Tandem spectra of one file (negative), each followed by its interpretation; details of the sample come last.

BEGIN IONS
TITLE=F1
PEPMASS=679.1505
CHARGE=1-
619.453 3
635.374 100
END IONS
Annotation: Best ion formula, uncertain: C30H31O18-. This scan alone may not settle the call. Much of the strong signal is not assigned to this ion. RT 48.3 min. CE 35.

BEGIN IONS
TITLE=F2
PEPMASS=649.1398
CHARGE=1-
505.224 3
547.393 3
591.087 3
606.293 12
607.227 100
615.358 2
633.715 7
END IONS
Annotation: Best ion formula, uncertain: C29H29O17-. Another ion of the same compound would help confirm this. Much of the strong signal is not assigned to this ion. RT 47.8 min. CE 35.

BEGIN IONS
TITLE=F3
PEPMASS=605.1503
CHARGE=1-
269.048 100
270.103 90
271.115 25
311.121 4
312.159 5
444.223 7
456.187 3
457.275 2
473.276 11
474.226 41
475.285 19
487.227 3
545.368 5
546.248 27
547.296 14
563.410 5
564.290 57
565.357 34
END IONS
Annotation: Best ion formula, uncertain: C28H29O15-. This scan alone may not settle the call. RT 47.8 min. CE 35.

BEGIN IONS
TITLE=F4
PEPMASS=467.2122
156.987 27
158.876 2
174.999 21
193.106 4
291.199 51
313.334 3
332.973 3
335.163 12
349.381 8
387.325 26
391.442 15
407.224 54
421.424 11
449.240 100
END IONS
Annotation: Best ion formula, uncertain: C20H35O12-. This scan alone may not settle the call. Much of the strong signal is not assigned to this ion. RT 47.8 min. CE 35.

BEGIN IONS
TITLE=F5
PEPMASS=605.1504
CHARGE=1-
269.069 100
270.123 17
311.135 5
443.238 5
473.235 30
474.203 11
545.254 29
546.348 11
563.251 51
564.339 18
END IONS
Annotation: Best ion formula, uncertain: C28H29O15-. This scan alone may not settle the call. Much of the strong signal is not assigned to this ion. RT 48.2 min. CE 35.

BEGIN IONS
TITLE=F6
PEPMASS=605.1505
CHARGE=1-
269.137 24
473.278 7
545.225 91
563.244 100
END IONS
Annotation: Best ion formula, uncertain: C28H29O15-. This scan alone may not settle the call. Much of the strong signal is not assigned to this ion. RT 47.4 min. CE 35.

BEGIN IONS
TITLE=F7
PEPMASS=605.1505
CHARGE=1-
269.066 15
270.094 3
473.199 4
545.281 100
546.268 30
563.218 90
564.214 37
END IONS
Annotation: Best ion formula, uncertain: C28H29O15-. Much of the strong signal is not assigned to this ion. RT 47.6 min. CE 35.

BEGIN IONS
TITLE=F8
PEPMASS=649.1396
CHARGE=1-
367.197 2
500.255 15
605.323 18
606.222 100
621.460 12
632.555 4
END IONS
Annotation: Best ion formula, uncertain: C29H29O17-. Another ion of the same compound would help confirm this. Much of the strong signal is not assigned to this ion. RT 48.0 min. CE 35.

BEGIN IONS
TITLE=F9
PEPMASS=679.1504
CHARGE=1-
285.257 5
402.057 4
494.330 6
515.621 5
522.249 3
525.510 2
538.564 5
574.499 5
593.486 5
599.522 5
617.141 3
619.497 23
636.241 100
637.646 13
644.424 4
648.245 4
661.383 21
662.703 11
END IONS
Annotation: Best ion formula, uncertain: C30H31O18-. This scan alone may not settle the call. Much of the strong signal is not assigned to this ion. RT 48.3 min. CE 35.

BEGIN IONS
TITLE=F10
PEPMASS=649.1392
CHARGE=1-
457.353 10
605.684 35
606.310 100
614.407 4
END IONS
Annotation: Best ion formula, uncertain: C29H29O17-. Another ion of the same compound would help confirm this. Much of the strong signal is not assigned to this ion. RT 47.9 min. CE 35.

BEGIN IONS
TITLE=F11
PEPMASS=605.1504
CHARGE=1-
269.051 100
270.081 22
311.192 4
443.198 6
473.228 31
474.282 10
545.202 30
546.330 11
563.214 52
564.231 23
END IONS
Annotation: Best ion formula, uncertain: C28H29O15-. This scan alone may not settle the call. Much of the strong signal is not assigned to this ion. RT 48.2 min. CE 35.

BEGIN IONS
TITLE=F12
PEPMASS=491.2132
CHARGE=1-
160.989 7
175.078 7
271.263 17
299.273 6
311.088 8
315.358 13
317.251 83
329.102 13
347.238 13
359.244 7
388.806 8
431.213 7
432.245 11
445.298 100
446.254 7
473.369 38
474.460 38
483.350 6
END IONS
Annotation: Best ion formula, uncertain: C22H35O12-. This scan alone may not settle the call. Much of the strong signal is not assigned to this ion. RT 47.4 min. CE 35.

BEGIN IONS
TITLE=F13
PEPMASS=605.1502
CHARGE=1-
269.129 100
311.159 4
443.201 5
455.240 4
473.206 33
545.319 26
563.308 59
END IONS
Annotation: Best ion formula, uncertain: C28H29O15-. This scan alone may not settle the call. Much of the strong signal is not assigned to this ion. RT 48.0 min. CE 35.

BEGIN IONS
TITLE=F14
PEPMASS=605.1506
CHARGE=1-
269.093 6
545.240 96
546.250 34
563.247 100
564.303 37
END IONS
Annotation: Best ion formula, uncertain: C28H29O15-. Much of the strong signal is not assigned to this ion. RT 47.6 min. CE 35.

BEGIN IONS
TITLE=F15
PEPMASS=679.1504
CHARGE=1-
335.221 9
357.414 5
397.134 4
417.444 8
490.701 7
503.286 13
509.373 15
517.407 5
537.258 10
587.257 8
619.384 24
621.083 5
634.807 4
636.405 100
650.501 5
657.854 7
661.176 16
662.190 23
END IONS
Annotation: Best ion formula, uncertain: C30H31O18-. This scan alone may not settle the call. Much of the strong signal is not assigned to this ion. RT 48.4 min. CE 35.

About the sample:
Listed for the study as a whole: Petroselinum crispum, blank sample
Acquired on: LTQ-FT (Thermo Fisher Scientific)
Sample metadata: organism: Petroselinum crispum; cultivar: Paramount; tissue: shoot; treatment: cultivation shelf grown
Title: LC-MS analysis of parsley
